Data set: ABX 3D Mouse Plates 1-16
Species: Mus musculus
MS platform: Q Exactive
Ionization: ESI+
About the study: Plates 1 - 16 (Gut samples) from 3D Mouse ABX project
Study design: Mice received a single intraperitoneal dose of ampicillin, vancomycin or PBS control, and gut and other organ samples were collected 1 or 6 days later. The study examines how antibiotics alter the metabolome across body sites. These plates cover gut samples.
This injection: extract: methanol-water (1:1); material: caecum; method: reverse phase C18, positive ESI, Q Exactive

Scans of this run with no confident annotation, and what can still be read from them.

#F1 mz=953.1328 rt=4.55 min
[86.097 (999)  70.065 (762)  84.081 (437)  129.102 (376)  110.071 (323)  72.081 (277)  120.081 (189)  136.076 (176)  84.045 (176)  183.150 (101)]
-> By mass alone: 136.076 C8H10NO+, 129.102 C6H13N2O+, 120.081 C8H10N+, 110.071 C5H8N3+, 86.097 C5H12N+, 84.081 C5H10N+, 84.045 C4H6NO+, 72.081 C4H10N+, 70.065 C4H8N+.

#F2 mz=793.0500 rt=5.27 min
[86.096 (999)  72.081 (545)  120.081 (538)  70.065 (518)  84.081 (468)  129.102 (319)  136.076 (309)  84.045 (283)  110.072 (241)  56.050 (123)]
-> By mass alone: 136.076 C8H10NO+, 129.102 C6H13N2O+, 120.081 C8H10N+, 110.072 C5H8N3+, 86.096 C5H12N+, 84.081 C5H10N+, 84.045 C4H6NO+, 72.081 C4H10N+, 70.065 C4H8N+, 56.050 C3H6N+.

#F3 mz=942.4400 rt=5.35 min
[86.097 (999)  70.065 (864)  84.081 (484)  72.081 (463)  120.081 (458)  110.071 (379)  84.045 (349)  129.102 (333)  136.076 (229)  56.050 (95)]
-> By mass alone: 136.076 C8H10NO+, 120.081 C8H10N+, 110.071 C5H8N3+, 86.097 C5H12N+, 84.081 C5H10N+, 84.045 C4H6NO+, 72.081 C4H10N+, 70.065 C4H8N+, 56.050 C3H6N+.

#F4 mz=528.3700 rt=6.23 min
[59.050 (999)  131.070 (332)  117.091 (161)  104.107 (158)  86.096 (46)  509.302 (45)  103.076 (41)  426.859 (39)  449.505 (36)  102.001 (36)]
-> Ranked ion formulas (unconfirmed): C32H50NO5+ (score 0.27, explains 76%). By mass alone: 131.070 C6H11O3+, 117.091 C6H13O2+, 104.107 C5H14NO+, 59.050 C3H7O+.

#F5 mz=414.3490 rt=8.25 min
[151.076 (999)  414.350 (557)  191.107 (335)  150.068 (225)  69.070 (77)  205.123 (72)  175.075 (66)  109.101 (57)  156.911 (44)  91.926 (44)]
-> Ranked ion formulas (unconfirmed): C24H49NO2P+ (score 0.15, explains 83%). By mass alone: 109.101 C8H13+, 69.070 C5H9+.
